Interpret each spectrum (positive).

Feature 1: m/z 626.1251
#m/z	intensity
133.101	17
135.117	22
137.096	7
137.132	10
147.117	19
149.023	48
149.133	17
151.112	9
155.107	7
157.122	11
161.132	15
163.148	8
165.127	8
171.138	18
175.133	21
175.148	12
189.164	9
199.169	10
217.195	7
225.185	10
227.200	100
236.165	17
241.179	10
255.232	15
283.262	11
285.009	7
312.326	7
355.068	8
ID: Reads as siloxane background ion. This scan alone may not settle the call. Estimated probability 0.93. tR 47.0 min.

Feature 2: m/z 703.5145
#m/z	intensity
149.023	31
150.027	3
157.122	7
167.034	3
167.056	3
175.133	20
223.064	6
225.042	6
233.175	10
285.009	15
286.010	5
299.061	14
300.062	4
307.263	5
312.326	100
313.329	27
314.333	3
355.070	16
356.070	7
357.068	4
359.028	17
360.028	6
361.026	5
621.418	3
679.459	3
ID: Reads as siloxane background ion. This scan alone may not settle the call. Estimated probability 0.93. tR 47.0 min.

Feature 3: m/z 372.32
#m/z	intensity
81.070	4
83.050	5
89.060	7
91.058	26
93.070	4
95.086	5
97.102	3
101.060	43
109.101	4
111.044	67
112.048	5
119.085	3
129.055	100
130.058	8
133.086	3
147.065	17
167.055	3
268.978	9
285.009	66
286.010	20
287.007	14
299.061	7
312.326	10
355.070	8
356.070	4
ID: [M+H]+ of C22H42O4; a weak lead is Di(2-ethylhexyl) adipate, CCCCC(CC)COC(=O)CCCCC(=O)OCC(CC)CCCC or something close to it. What was isolated is the M+1 isotope of that ion. Estimated probability 0.61. tR 47.0 min.

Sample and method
Organism or sample type: Theonella swinhoei
Instrument: Q Exactive
Preparation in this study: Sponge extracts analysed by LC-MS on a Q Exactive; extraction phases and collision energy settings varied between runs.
Dataset: Theonella swinhoei (white chemotype)
Repository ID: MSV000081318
